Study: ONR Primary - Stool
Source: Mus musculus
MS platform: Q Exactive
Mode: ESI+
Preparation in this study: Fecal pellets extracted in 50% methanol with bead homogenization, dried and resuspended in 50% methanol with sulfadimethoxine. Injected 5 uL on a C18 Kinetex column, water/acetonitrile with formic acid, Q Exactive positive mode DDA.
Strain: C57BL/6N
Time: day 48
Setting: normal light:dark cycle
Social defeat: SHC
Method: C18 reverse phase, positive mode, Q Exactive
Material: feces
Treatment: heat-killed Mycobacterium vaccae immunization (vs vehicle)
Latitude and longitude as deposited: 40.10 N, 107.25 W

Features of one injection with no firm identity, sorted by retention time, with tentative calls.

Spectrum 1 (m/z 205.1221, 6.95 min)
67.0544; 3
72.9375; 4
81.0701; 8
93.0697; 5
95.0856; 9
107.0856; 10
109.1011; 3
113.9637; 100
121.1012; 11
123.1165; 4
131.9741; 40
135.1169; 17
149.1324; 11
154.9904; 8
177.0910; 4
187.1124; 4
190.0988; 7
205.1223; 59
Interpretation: Reads as inorganic or metal-containing ion.

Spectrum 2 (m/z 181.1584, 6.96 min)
55.0547; 34 "C4H7+"
69.0701; 46 "C5H9+"
81.0699; 36 "C6H9+"
83.0492; 15 "C5H7O+ (loss of C7H14)"
83.0857; 50 "C6H11+ (loss of C6H10O)"
93.0702; 18 "C7H9+ (loss of C5H12O)"
95.0856; 29 "C7H11+ (loss of C5H10O)"
97.0648; 28 "C6H9O+ (loss of C6H12)"
97.1010; 30 "C7H13+ (loss of C5H8O)"
107.0855; 37 "C8H11+ (loss of C4H10O)"
109.1012; 15 "C8H13+ (loss of C4H8O)"
111.0806; 20 "C7H11O+ (loss of C5H10)"
116.9719; 100
121.1012; 28 "C9H13+ (loss of C3H8O)"
139.9877; 30
140.0680; 19
163.1481; 69 "C12H19+ (loss of H2O)"
181.1586; 88 "precursor"
Interpretation: Composition C12H21O+; not identified further.

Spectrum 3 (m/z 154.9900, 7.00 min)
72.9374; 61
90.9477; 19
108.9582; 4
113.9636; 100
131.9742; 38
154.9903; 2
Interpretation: Reads as inorganic or metal-containing ion.

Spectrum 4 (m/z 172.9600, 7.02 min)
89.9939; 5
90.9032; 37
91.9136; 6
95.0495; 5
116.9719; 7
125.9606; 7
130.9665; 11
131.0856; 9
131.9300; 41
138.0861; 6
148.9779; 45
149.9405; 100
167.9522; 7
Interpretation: Reads as inorganic or metal-containing ion.

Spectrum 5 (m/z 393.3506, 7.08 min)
81.0700; 39 "C6H9+"
95.0855; 30 "C7H11+"
107.0854; 19 "C8H11+"
109.1013; 28 "C8H13+"
121.1010; 24 "C9H13+"
123.1169; 32 "C9H15+"
133.1011; 9 "C10H13+"
135.1167; 21 "C10H15+"
149.1327; 15 "C11H17+"
163.1480; 24 "C12H19+"
173.1326; 20 "C13H17+"
175.1484; 22 "C13H19+"
187.1483; 21 "C14H19+"
189.1636; 27 "C14H21+"
201.1633; 20 "C15H21+"
203.1795; 25 "C15H23+"
229.1947; 20 "C17H25+"
393.3514; 100 "precursor"
Interpretation: Tentative composition C29H45+.

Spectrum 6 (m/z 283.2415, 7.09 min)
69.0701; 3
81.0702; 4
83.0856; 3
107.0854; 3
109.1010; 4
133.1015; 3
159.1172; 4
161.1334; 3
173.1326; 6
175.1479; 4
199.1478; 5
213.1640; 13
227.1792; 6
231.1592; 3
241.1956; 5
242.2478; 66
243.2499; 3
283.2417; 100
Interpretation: Composition C21H31+; not identified further. This scan alone may not settle the call.

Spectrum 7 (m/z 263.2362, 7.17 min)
57.0703; 19 "C4H9+"
67.0546; 47 "C5H7+"
69.0701; 8 "C5H9+"
71.0855; 16 "C5H11+"
81.0699; 60 "C6H9+"
93.0699; 20 "C7H9+"
95.0855; 56 "C7H11+"
107.0855; 16 "C8H11+"
109.1012; 34 "C8H13+"
119.0856; 22 "C9H11+"
121.1009; 20 "C9H13+"
123.1166; 25 "C9H15+"
133.1012; 18 "C10H13+"
135.1168; 10 "C10H15+"
149.1329; 9 "C11H17+"
161.1326; 16 "C12H17+"
245.2260; 33 "C18H29+ (loss of H2O)"
263.2364; 100 "precursor"
Interpretation: Composition C18H31O+; not identified further. Likely class: Fatty Acyls.

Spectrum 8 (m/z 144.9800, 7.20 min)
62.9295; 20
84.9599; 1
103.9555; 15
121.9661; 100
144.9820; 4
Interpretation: Reads as inorganic or metal-containing ion. This scan alone may not settle the call.

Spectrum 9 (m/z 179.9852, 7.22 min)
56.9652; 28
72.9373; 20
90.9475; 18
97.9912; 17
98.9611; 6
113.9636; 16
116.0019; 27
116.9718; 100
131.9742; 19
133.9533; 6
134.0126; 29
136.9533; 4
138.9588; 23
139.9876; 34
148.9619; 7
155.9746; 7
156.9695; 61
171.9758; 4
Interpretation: Reads as iron adduct ion (FeC5H6N3O+).

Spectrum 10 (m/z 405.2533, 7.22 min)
152.8785; 3
165.1262; 3
166.9378; 4
188.0927; 7
188.1071; 13 "C12H14NO+"
192.8731; 3
203.1177; 49 "C12H15N2O+"
216.1386; 5 "C14H18NO+"
332.1642; 16 "C22H22NO2+ (loss of C4H11N)"
333.1632; 4
334.1677; 7
349.1914; 100 "C22H25N2O2+ (loss of C4H8)"
350.1948; 14
398.2914; 4
405.2543; 49 "precursor"
Interpretation: C26H33N2O2+; most likely C26H32N2O2 as [M+H]+. No structure assigned.

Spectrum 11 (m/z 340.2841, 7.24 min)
55.0548; 6 "C4H7+"
57.0703; 11 "C4H9+"
57.9580; 5
60.0447; 31 "C2H6NO+"
66.9934; 6
67.0545; 9 "C5H7+"
69.0702; 15 "C5H9+"
81.0698; 15 "C6H9+"
83.0855; 28 "C6H11+"
95.0855; 32 "C7H11+"
97.1012; 30 "C7H13+"
109.1012; 15 "C8H13+"
123.1169; 9 "C9H15+"
196.0186; 7
263.2359; 9 "C18H31O+ (loss of C2H7NO2)"
276.0328; 7
298.2722; 12
340.2854; 100 "precursor"
Interpretation: C20H38NO3+; most likely C20H37NO3 as [M+H]+. No structure assigned. This scan alone may not settle the call.

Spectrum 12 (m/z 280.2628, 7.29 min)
55.0546; 19 "C4H7+"
67.0545; 31 "C5H7+"
69.0701; 42 "C5H9+"
81.0700; 65 "C6H9+"
83.0856; 42 "C6H11+"
93.0698; 17 "C7H9+"
95.0855; 79 "C7H11+"
97.1012; 39 "C7H13+"
109.1011; 39 "C8H13+"
121.1009; 23 "C9H13+"
123.1167; 34 "C9H15+"
133.1013; 23 "C10H13+"
147.1169; 17 "C11H15+"
149.1321; 21 "C11H17+"
163.1480; 17 "C12H19+"
245.2261; 61 "C18H29+ (loss of H2O + NH3)"
263.2365; 86 "C18H31O+ (loss of NH3)"
280.2629; 100 "precursor"
Interpretation: Tentatively the lipid FA 18:2 amide (C18H33NO, [M+H]+).

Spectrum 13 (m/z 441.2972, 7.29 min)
51.0006; 5
95.0855; 28 "C7H11+"
109.1014; 14 "C8H13+"
119.0850; 7 "C9H11+"
121.1012; 12 "C9H13+"
123.1161; 7 "C9H15+"
135.1166; 8 "C10H15+"
147.1171; 8 "C11H15+"
149.1326; 8 "C11H17+"
163.1483; 6 "C12H19+"
187.1471; 7 "C14H19+"
215.1789; 7 "C16H23+"
441.2968; 100 "precursor"
Interpretation: [M+Na]+ of C26H42O4; best candidate, uncertain: Maxacalcitol, C=C1C(=CC=C2CCCC3(C)C2CCC3C(C)OCCC(C)(C)O)CC(O)CC1O. This scan alone may not settle the call.
Ranked candidates for C26H42O4 [M+Na]+: Maxacalcitol, C=C1C(=CC=C2CCCC3(C)C2CCC3C(C)OCCC(C)(C)O)CC(O)CC1O 0.58 | 1-[2,4,6-trihydroxy-3-[(Z)-octadec-9-enyl]phenyl]ethanone, CCCCCCCCC=CCCCCCCCCc1c(O)cc(O)c(C(C)=O)c1O 0.03 | not listed 0.39

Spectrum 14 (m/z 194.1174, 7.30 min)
58.0656; 19 "C3H8N+"
70.9420; 2
71.9519; 3
73.9598; 1
88.9500; 1
107.0492; 3 "C7H7O+ (loss of C4H9NO)"
111.9684; 6
112.9663; 2
129.9786; 3
130.9664; 3
135.0439; 65 "C8H7O2+ (loss of C3H9N)"
137.8312; 1
148.9771; 8
175.1639; 2
194.1174; 100 "precursor"
Interpretation: [M]+ of C11H16NO2; best candidate, uncertain: (4-carboxyphenyl)methyl-trimethylazanium, C[N+](C)(C)Cc1ccc(C(=O)O)cc1.
Ranked candidates for C11H16NO2 [M]+: (4-carboxyphenyl)methyl-trimethylazanium, C[N+](C)(C)Cc1ccc(C(=O)O)cc1 0.52 | not listed 0.48

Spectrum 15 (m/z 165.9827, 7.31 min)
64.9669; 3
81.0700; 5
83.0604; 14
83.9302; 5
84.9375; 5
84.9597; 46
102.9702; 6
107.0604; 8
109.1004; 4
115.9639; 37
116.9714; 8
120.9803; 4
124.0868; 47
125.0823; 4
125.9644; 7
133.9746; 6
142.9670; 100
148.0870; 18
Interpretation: Reads as inorganic or metal-containing ion.
